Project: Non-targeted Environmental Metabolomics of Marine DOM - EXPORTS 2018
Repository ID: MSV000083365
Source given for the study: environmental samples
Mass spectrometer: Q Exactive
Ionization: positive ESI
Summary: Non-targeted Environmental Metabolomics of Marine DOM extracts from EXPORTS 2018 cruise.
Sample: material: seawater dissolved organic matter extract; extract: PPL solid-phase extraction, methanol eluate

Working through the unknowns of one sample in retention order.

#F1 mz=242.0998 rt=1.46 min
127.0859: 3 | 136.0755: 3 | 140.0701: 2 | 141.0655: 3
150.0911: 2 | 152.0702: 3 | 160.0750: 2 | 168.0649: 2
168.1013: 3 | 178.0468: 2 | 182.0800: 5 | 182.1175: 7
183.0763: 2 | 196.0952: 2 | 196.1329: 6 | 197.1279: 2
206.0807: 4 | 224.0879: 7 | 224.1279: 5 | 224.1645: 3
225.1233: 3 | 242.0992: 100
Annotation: Composition C9H17NNaO5+; not identified further. Another ion of the same compound would help confirm this.

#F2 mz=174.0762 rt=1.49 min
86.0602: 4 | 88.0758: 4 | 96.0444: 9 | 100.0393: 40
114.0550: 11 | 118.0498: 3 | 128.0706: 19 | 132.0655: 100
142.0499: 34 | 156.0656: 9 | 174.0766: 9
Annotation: Ion C7H12NO4+, likely [M+H]+ of C7H11NO4; structure open.
Peak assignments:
86.0602 = C4H8NO+ loss of C3H4O3
96.0444 = C5H6NO+ loss of C2H6O3
100.0393 = C4H6NO2+ loss of C3H6O2
114.0550 = C5H8NO2+ loss of C2H4O2
128.0706 = C6H10NO2+ loss of CH2O2
132.0655 = C5H10NO3+ loss of C2H2O
142.0499 = C6H8NO3+ loss of CH4O
156.0656 = C7H10NO3+ loss of H2O
174.0766 = C7H12NO4+ precursor

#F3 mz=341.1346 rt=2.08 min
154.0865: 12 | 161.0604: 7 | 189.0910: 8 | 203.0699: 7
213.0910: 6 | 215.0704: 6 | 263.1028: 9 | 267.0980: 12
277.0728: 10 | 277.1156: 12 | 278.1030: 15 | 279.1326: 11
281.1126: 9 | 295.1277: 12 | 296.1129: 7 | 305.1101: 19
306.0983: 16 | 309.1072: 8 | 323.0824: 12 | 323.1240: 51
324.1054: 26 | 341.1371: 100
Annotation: Neutral losses: H2O to 323.1240, H2O + NH3 to 306.0983, CH3NO to 296.1129, C2H4O2 to 281.1126. By mass alone: 154.0865 C8H12NO2+.

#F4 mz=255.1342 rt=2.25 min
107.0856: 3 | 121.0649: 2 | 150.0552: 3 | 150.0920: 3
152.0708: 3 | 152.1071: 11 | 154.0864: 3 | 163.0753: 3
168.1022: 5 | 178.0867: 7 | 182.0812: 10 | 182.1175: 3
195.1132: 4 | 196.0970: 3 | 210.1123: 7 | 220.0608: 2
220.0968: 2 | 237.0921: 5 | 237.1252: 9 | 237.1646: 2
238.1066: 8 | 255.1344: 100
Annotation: Tentative composition C12H19N2O4+.
Peak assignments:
107.0856 = C8H11+
121.0649 = C8H9O+
150.0552 = C8H8NO2+
150.0920 = C9H12NO+
152.0708 = C8H10NO2+
152.1071 = C9H14NO+
154.0864 = C8H12NO2+
163.0753 = C10H11O2+ loss of C2H8N2O2
168.1022 = C9H14NO2+ loss of C3H5NO2
178.0867 = C10H12NO2+ loss of C2H7NO2
182.0812 = C9H12NO3+ loss of C3H7NO
182.1175 = C10H16NO2+ loss of C2H3NO2
195.1132 = C10H15N2O2+ loss of C2H4O2
196.0970 = C10H14NO3+ loss of C2H5NO
210.1123 = C11H16NO3+ loss of CH3NO
220.0968 = C12H14NO3+ loss of H2O + NH3
238.1066 = C12H16NO4+ loss of NH3
255.1344 = C12H19N2O4+ precursor

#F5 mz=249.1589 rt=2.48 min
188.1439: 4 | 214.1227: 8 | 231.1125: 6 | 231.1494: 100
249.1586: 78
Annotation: Neutral losses: H2O to 231.1494. Candidate ion formulas, none certain: C14H21N2O2+, score 0.82. The first would be C14H20N2O2 as [M+H]+. Under C14H21N2O2+: peaks explained: 231.1494 C14H19N2O+, 214.1227 C14H16NO+.

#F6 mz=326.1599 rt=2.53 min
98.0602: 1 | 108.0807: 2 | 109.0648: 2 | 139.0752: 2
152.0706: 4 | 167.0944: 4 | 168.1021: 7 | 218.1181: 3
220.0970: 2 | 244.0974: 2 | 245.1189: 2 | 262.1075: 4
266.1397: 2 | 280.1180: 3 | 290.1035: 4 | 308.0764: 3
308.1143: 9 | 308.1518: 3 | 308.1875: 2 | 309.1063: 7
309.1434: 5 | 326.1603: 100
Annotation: Tentative composition C16H24NO6+. This spectrum alone may not be enough to confirm it.
Peak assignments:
98.0602 = C5H8NO+
108.0807 = C7H10N+
109.0648 = C7H9O+
139.0752 = C8H11O2+
152.0706 = C8H10NO2+
167.0944 = C9H13NO2+•
168.1021 = C9H14NO2+
218.1181 = C13H16NO2+
220.0970 = C12H14NO3+
244.0974 = C14H14NO3+ loss of C2H10O3
262.1075 = C14H16NO4+ loss of C2H8O2
266.1397 = C14H20NO4+ loss of C2H4O2
280.1180 = C14H18NO5+ loss of C2H6O
326.1603 = C16H24NO6+ precursor

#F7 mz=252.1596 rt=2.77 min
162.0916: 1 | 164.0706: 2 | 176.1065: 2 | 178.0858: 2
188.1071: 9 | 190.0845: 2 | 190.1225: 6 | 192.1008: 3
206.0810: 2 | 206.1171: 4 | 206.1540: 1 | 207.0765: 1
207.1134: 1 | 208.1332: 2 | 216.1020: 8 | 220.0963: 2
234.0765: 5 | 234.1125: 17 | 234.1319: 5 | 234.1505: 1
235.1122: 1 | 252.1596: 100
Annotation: Tentative composition C14H22NO3+.

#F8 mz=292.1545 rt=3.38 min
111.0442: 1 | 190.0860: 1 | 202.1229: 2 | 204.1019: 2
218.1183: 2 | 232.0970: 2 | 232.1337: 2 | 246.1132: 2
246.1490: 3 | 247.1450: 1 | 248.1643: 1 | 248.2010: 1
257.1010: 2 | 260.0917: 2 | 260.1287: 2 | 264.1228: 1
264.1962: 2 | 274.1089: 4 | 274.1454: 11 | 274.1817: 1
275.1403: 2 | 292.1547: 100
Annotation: Composition C16H22NO4+; not identified further.
